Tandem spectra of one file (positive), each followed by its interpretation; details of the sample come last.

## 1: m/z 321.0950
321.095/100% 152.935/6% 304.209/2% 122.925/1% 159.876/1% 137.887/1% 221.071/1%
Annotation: Ion formula probably C11H22KO8+. This ion alone may not settle the call. tR 7.2 min. Energy setting: 30.

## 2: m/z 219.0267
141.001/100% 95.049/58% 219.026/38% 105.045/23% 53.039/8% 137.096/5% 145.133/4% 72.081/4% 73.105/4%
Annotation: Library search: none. No formula scored well. By mass alone: 95.049 C6H7O+, 53.039 C4H5+. tR 7.2 min. Energy setting: 30.

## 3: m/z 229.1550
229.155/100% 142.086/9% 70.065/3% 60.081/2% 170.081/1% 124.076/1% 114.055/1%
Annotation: [M]+ of C11H21N2O3, probably Tmap, CC(C(=O)N1CCCC1C(=O)[O-])[N+](C)(C)C. tR 7.2 min. Energy setting: 30.
Structure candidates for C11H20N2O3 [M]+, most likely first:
  Tmap, CC(C(=O)N1CCCC1C(=O)[O-])[N+](C)(C)C 0.70
  something else 0.30

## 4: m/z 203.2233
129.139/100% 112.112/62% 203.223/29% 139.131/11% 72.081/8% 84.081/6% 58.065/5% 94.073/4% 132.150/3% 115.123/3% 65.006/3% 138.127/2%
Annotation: Likely formula C10H26N4 ([M+H]+, ion C10H27N4+). Class: Organonitrogen compounds. tR 7.2 min. Energy setting: 30.
Structure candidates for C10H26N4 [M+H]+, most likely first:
  Spermine, NCCCNCCCCNCCCN 0.30
  something else 0.70

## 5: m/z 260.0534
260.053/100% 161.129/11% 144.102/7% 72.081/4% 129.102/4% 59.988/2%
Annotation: Ion formula probably C6H15NO8P+. A better scan would help confirm this. tR 7.2 min. Energy setting: 30.

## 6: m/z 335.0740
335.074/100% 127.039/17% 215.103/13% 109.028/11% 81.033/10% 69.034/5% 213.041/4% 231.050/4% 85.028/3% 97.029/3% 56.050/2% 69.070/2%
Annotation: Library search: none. No formula scored well. By mass alone: 127.039 C6H7O3+, 109.028 C6H5O2+, 97.029 C5H5O2+, 85.028 C4H5O2+, 81.033 C5H5O+, 69.070 C5H9+, 69.034 C4H5O+. tR 7.2 min. Energy setting: 30.

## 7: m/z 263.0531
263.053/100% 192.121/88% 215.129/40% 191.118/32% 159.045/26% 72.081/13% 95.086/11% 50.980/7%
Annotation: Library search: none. No formula scored well. By mass alone: 95.086 C7H11+, 72.081 C4H10N+. tR 7.2 min. Energy setting: 30.

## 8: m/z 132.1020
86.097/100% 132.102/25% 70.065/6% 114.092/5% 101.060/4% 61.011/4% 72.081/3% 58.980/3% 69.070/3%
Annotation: Tentatively Isoleucine, CCC(C)C(N)C(=O)O or a related isomer (C6H13NO2, [M+H]+). tR 7.3 min. Energy setting: 30.
Structure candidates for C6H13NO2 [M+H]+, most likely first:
  Isoleucine, CCC(C)C(N)C(=O)O 0.52
  Leucine, CC(C)CC(N)C(=O)O 0.09
  Norleucine, CCCCC(N)C(=O)O 0.03
  something else 0.36

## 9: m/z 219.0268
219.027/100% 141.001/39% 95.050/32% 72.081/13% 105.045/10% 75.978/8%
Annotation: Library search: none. No formula scored well. By mass alone: 95.050 C6H7O+. tR 7.3 min. Energy setting: 30.

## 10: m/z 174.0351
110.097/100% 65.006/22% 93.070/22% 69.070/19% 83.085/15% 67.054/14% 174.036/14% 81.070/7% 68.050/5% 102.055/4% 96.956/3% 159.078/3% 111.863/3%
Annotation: Ion formula C5H13KNOS+; adduct and structure open. This ion alone may not settle the call. tR 7.3 min. Energy setting: 30.

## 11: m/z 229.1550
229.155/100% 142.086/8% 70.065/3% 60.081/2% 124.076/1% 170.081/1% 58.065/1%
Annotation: [M]+ of C11H21N2O3, probably Tmap, CC(C(=O)N1CCCC1C(=O)[O-])[N+](C)(C)C. tR 7.3 min. Energy setting: 30.
Structure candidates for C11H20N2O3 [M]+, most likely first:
  Tmap, CC(C(=O)N1CCCC1C(=O)[O-])[N+](C)(C)C 0.71
  something else 0.29

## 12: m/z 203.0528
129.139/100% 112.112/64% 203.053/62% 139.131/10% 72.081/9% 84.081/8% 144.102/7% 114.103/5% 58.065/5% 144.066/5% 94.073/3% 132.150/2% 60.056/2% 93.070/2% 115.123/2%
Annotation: Ion formula probably C6H12NaO6+. Possibly formed in the source. Some main peaks are unassigned, so the spectrum may be mixed. The spectrum may be mixed. tR 7.3 min. Energy setting: 30.

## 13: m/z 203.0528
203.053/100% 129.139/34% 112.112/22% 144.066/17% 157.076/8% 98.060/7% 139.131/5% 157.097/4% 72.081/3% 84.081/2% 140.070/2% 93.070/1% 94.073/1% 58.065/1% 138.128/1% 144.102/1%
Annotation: Ion formula probably C6H12NaO6+. A better scan would help confirm this. tR 7.3 min. Energy setting: 30.

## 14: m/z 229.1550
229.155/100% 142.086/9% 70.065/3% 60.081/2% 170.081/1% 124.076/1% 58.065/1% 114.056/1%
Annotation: [M]+ of C11H21N2O3, probably Tmap, CC(C(=O)N1CCCC1C(=O)[O-])[N+](C)(C)C. tR 7.3 min. Energy setting: 30.
Structure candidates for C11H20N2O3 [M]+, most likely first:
  Tmap, CC(C(=O)N1CCCC1C(=O)[O-])[N+](C)(C)C 0.71
  something else 0.29

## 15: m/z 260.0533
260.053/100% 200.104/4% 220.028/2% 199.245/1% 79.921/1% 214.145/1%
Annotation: Ion formula probably C6H15NO8P+. A better scan would help confirm this. tR 7.4 min. Energy setting: 30.

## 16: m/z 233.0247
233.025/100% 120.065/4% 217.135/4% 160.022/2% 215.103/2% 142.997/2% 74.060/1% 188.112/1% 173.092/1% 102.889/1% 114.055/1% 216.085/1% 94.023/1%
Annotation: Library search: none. No formula scored well. By mass alone: 114.055 C5H8NO2+, 74.060 C3H8NO+. tR 7.4 min. Energy setting: 30.

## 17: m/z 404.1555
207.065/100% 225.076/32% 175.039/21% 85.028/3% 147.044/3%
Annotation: Tentatively Sinapic acid O-glucoside, COc1cc(C=CC(=O)O)cc(OC)c1OC1OC(CO)C(O)C(O)C1O or a related isomer (C17H22O10, [M+NH4]+). tR 7.4 min. Energy setting: 30.
Structure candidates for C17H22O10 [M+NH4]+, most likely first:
  Sinapic acid O-glucoside, COc1cc(C=CC(=O)O)cc(OC)c1OC1OC(CO)C(O)C(O)C1O 0.26
  Sinapoylhexoside, COc1cc(C=CC(=O)OC2OC(CO)C(O)C(O)C2O)cc(OC)c1O 0.26
  something else 0.48

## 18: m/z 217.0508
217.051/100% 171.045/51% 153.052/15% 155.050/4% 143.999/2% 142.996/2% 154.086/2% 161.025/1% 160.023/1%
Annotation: Ion formula probably C7H14NaO4S+. tR 7.4 min. Energy setting: 30.

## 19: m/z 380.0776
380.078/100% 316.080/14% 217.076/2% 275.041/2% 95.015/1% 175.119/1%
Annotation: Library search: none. Formula candidates: C15H19NNaO7S+, score 0.17. tR 7.4 min. Energy setting: 30.

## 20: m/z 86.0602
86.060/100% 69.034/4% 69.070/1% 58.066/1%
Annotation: Likely formula C4H7NO ([M+H]+, ion C4H8NO+). tR 7.4 min. Energy setting: 30.
Structure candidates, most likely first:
  2-Pyrrolidinone, OC1=NCCC1 as [M+H]+ 0.42
  gamma-Aminobutyric acid, NCCCC(=O)O as [M+H-H2O]+ 0.03
  something else 0.55

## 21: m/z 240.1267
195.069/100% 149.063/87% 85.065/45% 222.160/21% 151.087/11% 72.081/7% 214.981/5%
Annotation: Ion formula probably C9H22NO4S+. tR 7.4 min. Energy setting: 30.

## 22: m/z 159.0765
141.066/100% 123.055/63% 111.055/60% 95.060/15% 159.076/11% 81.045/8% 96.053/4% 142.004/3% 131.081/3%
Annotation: [M+H]+ of C6H10N2O3, probably 1-(1H-imidazol-4-yl)propane-1,2,3-triol, OCC(O)C(O)c1c[nH]cn1. tR 7.4 min. Energy setting: 30.
Structure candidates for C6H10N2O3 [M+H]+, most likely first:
  1-(1H-imidazol-4-yl)propane-1,2,3-triol, OCC(O)C(O)c1c[nH]cn1 0.75
  something else 0.25

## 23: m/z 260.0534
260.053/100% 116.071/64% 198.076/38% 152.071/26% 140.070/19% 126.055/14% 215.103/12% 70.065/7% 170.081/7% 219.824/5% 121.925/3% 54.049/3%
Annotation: Ion formula probably C6H15NO8P+. A better scan would help confirm this. tR 7.4 min. Energy setting: 30.

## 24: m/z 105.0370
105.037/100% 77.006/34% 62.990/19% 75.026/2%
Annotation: Likely formula C4H8OS ([M+H]+, ion C4H9OS+). tR 7.4 min. Energy setting: 30.
Structure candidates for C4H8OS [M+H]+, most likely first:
  tetrahydrothiophene 1-oxide, O=S1CCCC1 0.38
  something else 0.62

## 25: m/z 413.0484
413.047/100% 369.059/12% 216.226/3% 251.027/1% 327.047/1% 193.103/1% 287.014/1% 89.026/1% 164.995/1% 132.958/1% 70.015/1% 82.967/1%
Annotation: Ion formula probably C18H14NaO10+. A better scan would help confirm this. tR 7.4 min. Energy setting: 30.

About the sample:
Organism: Arabidopsis thaliana
Mass spectrometer: Thermo Q Exactive HF hybrid Orbitrap
This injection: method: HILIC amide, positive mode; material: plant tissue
Data set: Arabidopsis Nit1 knockout metabolomics
